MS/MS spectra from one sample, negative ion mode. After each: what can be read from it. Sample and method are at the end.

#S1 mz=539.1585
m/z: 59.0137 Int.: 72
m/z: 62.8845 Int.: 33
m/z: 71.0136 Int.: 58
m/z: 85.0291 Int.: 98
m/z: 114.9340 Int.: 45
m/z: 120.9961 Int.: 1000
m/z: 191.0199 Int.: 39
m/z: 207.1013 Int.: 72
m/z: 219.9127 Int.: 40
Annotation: Ranked ion formulas (unconfirmed): C25H31O11S-, score 0.59. Assuming C25H31O11S-: fragment formulas: 207.1013 C12H15O3-, 120.9961 C3H5O3S-, 85.0291 C4H5O2-, 71.0136 C3H3O2-, 59.0137 C2H3O2-. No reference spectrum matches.

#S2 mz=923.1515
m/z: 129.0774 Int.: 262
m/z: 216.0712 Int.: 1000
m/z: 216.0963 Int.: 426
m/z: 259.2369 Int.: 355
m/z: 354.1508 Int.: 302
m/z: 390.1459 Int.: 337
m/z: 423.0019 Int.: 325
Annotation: The ion is C42H35O24-. Another ion of the same compound would help confirm this.

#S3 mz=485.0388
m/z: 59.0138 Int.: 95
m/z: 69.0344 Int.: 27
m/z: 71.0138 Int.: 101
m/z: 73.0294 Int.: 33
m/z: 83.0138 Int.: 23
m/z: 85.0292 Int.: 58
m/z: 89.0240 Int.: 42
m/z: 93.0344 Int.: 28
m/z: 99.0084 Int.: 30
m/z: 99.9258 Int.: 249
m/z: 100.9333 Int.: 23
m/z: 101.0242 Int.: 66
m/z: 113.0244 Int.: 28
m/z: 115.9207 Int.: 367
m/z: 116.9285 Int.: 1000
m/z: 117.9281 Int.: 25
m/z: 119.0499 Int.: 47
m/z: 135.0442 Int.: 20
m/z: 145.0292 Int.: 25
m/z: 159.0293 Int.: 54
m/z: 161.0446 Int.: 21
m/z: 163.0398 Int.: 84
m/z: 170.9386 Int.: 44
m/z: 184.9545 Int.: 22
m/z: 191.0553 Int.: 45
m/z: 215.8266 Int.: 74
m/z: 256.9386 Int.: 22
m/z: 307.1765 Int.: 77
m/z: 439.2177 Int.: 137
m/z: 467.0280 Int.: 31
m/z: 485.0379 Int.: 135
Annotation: Low-mass fragments fit 159.0293 C6H7O5-, 101.0242 C4H5O3-, 85.0292 C4H5O2-, 71.0138 C3H3O2-, 59.0138 C2H3O2-. Formula: undetermined. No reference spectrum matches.

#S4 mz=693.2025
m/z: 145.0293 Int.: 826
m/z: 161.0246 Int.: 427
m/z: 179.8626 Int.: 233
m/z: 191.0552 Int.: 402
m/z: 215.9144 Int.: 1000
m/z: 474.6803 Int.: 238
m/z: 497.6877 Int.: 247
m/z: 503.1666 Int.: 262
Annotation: Tentative composition C32H37O17-.

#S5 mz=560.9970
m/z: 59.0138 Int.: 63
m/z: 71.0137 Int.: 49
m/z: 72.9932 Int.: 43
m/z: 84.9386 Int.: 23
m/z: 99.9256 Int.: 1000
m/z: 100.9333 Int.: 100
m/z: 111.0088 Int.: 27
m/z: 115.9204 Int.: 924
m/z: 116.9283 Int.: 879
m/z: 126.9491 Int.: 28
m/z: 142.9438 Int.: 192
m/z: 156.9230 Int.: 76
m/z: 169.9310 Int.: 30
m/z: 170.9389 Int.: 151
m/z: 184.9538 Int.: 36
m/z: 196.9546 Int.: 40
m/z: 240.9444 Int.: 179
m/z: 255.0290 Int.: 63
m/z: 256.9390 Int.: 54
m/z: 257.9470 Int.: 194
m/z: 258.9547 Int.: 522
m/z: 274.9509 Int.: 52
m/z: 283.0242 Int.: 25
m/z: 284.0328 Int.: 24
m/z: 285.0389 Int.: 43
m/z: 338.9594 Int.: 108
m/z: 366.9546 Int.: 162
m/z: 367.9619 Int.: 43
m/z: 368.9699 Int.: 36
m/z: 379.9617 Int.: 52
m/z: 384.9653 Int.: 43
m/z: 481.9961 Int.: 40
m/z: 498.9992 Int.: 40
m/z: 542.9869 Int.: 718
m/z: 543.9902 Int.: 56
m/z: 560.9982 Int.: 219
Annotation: Likely inorganic or metal-containing ion. (p = 0.80).

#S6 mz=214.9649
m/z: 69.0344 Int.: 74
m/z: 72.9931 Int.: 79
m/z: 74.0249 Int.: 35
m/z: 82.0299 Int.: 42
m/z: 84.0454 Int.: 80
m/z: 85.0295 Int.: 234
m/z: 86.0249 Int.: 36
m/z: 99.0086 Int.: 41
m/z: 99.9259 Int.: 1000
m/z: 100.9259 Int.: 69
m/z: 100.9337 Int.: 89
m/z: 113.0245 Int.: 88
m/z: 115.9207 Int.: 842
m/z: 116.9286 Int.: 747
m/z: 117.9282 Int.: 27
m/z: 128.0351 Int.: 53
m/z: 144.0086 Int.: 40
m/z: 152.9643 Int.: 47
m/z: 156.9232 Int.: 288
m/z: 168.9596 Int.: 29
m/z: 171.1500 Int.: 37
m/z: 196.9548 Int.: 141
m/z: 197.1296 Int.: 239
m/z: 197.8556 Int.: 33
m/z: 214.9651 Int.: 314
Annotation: Likely inorganic or metal-containing ion. (p = 0.80).

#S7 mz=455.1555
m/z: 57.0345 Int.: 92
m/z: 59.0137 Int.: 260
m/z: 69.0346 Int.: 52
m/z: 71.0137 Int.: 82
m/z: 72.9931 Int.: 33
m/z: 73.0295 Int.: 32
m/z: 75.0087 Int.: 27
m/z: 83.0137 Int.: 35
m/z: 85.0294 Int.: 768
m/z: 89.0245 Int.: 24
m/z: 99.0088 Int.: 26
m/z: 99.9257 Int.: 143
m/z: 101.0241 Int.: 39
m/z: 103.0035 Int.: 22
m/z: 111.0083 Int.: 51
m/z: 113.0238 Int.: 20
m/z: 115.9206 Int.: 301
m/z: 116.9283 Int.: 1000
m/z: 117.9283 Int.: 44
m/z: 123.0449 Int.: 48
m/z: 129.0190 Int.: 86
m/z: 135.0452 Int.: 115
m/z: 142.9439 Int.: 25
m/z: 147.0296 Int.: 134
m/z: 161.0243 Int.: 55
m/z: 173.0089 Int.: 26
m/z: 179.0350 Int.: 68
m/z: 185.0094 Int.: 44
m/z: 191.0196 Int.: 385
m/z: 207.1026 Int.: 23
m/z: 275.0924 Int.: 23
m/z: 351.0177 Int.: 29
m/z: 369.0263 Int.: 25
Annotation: Tentative composition C21H27O11-. (p = 0.59).
Fragment ions: 57.0345 = C3H5O- | 59.0137 = C2H3O2- | 69.0346 = C4H5O- | 71.0137 = C3H3O2- | 85.0294 = C4H5O2- | 111.0083 = C5H3O3- | 123.0449 = C7H7O2- | 129.0190 = C5H5O4- | 135.0452 = C8H7O2- | 147.0296 = C5H7O5- | 161.0243 = C9H5O3- | 179.0350 = C9H7O4- | 185.0094 = C7H5O6- | 191.0196 = C6H7O7-

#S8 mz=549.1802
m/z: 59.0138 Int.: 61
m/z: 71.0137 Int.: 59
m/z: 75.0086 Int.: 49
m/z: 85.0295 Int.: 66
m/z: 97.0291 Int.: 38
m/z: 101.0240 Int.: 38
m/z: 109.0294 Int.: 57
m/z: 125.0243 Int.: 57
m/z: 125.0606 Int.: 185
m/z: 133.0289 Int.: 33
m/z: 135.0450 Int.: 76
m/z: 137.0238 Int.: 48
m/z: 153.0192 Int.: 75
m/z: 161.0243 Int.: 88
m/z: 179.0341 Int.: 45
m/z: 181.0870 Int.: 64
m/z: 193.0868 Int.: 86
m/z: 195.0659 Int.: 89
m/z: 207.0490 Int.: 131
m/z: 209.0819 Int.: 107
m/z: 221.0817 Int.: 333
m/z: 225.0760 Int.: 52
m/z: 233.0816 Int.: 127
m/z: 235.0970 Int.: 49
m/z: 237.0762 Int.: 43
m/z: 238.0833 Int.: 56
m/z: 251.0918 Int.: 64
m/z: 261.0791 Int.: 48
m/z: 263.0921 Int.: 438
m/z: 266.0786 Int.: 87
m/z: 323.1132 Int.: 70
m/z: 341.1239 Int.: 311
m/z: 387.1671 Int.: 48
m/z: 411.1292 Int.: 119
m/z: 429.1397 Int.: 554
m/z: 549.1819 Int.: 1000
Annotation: Low-mass fragments fit 137.0238 C7H5O3-, 125.0606 C7H9O2-, 125.0243 C6H5O3-, 109.0294 C6H5O2-, 101.0240 C4H5O3-, 97.0291 C5H5O2-, 85.0295 C4H5O2-, 75.0086 C2H3O3-, 71.0137 C3H3O2-, 59.0138 C2H3O2-. Ranked ion formulas (unconfirmed): C23H33O15-, score 0.46. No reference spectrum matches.

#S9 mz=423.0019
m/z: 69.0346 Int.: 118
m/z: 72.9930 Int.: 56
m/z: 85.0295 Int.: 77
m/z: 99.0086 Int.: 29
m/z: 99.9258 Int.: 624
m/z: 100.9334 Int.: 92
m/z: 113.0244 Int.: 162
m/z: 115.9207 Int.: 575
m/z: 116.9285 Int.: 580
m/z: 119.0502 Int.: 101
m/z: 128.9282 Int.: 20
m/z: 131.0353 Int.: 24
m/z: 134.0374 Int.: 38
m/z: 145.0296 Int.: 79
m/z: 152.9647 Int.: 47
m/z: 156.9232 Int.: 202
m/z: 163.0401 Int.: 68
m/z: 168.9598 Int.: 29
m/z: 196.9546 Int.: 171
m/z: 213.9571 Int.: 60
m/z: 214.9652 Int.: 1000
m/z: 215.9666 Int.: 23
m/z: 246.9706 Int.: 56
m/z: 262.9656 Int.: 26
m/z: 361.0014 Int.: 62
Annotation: Low-mass fragments fit 113.0244 C5H5O3-, 85.0295 C4H5O2-, 72.9930 C2HO3-, 69.0346 C4H5O-. Often a marker: 113.0244 (hexuronic acid or hexose fragment); isomers are possible. Formula: undetermined. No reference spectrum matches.

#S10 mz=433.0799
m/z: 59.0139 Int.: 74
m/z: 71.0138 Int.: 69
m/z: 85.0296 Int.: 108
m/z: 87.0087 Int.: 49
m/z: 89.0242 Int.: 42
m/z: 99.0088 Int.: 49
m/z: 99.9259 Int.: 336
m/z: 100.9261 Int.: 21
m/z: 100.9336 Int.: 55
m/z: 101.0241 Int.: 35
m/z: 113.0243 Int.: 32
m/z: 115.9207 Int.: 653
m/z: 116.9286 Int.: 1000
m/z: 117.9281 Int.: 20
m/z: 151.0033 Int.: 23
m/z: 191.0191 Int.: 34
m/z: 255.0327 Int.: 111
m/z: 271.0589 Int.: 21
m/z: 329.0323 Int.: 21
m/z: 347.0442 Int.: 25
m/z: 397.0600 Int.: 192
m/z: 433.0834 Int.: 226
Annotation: Precursor loses 2 H2O to 397.0600. Low-mass fragments fit 85.0296 C4H5O2-, 71.0138 C3H3O2-, 59.0139 C2H3O2-. Formula: undetermined. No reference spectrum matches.

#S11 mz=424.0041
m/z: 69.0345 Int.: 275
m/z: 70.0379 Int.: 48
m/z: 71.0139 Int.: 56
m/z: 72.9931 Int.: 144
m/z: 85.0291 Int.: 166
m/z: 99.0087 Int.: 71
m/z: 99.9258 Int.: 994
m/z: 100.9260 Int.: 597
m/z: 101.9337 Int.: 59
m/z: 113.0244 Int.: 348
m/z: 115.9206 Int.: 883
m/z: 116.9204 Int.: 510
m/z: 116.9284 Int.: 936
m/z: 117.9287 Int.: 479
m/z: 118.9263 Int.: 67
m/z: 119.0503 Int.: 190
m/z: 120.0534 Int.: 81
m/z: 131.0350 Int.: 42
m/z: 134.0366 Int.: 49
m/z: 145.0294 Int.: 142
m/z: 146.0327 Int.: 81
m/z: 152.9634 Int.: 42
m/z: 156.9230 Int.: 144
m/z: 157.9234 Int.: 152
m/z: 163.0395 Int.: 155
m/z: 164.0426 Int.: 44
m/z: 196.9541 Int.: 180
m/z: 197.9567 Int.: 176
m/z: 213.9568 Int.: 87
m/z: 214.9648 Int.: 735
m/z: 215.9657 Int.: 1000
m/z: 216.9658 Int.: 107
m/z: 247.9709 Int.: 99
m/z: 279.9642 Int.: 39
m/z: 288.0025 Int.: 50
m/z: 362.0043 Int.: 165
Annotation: Likely inorganic or metal-containing ion. (p = 0.65).

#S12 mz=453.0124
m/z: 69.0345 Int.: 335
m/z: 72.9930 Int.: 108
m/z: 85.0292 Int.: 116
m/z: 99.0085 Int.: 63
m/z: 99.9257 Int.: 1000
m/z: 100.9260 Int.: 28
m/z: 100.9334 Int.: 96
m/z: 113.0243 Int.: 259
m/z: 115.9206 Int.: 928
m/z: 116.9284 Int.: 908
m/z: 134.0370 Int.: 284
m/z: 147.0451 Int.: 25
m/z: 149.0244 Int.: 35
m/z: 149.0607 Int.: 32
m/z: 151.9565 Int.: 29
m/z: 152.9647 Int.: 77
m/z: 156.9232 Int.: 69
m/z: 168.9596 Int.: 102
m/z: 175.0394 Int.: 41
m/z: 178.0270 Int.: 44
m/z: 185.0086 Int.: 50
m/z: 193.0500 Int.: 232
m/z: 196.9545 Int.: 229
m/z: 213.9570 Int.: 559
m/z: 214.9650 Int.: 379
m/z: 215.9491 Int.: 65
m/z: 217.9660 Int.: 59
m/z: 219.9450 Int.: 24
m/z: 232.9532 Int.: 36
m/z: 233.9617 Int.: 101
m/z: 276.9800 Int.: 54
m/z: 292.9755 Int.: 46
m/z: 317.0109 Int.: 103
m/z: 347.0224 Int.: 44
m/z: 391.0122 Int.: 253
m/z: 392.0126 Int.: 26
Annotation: Low-mass fragments fit 113.0243 C5H5O3-, 99.0085 C4H3O3-, 85.0292 C4H5O2-, 72.9930 C2HO3-, 69.0345 C4H5O-. Often a marker: 113.0243 (hexuronic acid or hexose fragment); isomers are possible. Formula: undetermined. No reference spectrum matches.

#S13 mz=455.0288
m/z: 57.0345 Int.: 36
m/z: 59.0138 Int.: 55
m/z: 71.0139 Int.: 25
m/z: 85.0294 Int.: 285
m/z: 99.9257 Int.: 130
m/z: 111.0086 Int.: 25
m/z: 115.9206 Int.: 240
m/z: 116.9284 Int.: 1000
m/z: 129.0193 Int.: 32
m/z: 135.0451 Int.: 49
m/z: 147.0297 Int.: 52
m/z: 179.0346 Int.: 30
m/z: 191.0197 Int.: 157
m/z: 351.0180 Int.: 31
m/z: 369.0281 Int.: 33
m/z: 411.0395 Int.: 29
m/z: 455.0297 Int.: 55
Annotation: Low-mass fragments fit 147.0297 C5H7O5-, 85.0294 C4H5O2-, 59.0138 C2H3O2-. Formula: undetermined. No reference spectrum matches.

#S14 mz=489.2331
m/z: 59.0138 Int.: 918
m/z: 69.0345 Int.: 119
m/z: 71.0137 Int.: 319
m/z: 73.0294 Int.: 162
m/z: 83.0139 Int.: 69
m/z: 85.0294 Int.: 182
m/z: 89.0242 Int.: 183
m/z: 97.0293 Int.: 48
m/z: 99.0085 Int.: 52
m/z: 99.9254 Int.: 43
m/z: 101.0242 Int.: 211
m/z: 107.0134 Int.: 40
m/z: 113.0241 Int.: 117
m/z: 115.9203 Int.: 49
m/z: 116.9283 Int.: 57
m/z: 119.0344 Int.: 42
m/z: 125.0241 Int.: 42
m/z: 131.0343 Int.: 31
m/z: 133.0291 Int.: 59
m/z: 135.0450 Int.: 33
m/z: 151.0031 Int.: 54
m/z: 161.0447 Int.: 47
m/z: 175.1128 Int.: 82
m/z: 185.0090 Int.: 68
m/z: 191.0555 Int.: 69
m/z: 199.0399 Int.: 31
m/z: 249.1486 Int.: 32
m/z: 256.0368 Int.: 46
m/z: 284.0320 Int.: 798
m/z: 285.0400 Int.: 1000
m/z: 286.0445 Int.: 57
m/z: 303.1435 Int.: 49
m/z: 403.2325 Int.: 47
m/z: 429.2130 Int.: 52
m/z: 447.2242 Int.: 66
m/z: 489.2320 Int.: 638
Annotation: Tentative composition C23H37O11-. (p = 0.51).
Fragment ions: 59.0138 = C2H3O2- | 69.0345 = C4H5O- | 71.0137 = C3H3O2- | 73.0294 = C3H5O2- | 83.0139 = C4H3O2- | 85.0294 = C4H5O2- | 89.0242 = C3H5O3- | 97.0293 = C5H5O2- | 99.0085 = C4H3O3- | 101.0242 = C4H5O3- | 113.0241 = C5H5O3- | 119.0344 = C4H7O4- | 125.0241 = C6H5O3- | 133.0291 = C8H5O2- | 161.0447 = C6H9O5- | 175.1128 = C12H15O- | 185.0090 = C7H5O6- | 191.0555 = C7H11O6- | 303.1435 = C14H23O7- (loss of C9H14O4) | 403.2325 = C20H35O8- (loss of C3H2O3) | 429.2130 = C21H33O9- (loss of C2H4O2) | 489.2320 = C23H37O11- (precursor)

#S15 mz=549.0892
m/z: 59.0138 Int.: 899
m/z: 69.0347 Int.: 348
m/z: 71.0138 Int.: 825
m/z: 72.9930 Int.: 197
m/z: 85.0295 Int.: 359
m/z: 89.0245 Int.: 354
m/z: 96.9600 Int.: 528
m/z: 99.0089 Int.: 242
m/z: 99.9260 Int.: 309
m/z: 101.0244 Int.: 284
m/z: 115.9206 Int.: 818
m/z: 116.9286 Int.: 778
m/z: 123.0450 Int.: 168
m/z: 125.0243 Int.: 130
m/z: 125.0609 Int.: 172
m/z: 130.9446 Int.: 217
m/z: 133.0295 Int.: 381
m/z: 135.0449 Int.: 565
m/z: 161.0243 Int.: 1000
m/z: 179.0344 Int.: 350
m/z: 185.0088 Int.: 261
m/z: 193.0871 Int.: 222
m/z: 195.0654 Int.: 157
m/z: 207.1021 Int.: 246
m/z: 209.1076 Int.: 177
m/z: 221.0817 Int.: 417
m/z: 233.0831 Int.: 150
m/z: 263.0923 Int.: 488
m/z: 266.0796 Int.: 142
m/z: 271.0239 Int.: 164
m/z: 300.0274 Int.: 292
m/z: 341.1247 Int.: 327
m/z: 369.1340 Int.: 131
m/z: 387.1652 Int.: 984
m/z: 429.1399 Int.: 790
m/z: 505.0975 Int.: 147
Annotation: Low-mass fragments fit 125.0609 C7H9O2-, 125.0243 C6H5O3-, 123.0450 C7H7O2-, 101.0244 C4H5O3-, 99.0089 C4H3O3-, 89.0245 C3H5O3-, 85.0295 C4H5O2-, 72.9930 C2HO3-, 71.0138 C3H3O2-, 69.0347 C4H5O-, 59.0138 C2H3O2-. Often a marker: 89.0245 (lactate); isomers are possible. Formula: undetermined. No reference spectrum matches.

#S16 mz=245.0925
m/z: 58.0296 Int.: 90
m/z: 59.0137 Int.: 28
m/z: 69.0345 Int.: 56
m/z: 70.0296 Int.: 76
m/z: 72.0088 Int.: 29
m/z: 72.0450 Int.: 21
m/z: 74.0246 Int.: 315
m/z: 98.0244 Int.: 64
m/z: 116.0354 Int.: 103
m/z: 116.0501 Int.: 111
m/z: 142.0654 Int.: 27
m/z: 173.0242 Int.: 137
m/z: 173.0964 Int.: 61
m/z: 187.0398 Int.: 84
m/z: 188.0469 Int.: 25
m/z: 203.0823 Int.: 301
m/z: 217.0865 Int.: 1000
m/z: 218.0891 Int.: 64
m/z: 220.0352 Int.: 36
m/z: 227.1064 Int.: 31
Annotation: The ion is C13H13N2O3-.
